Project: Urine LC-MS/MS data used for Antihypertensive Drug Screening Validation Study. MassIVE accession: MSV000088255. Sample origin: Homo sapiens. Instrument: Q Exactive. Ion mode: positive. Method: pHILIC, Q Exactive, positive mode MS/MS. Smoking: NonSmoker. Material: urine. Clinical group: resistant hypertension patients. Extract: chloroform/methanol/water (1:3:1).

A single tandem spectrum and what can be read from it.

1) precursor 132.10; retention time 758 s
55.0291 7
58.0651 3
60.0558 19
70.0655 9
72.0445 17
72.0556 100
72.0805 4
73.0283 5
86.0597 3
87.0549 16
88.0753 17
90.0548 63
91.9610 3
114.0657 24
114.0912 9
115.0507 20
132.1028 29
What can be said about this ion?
Small ions: 114.0912 C6H12NO+, 90.0548 C3H8NO2+, 88.0753 C4H10NO+, 87.0549 C3H7N2O+, 72.0556 C2H6N3+, 72.0445 C3H6NO+.
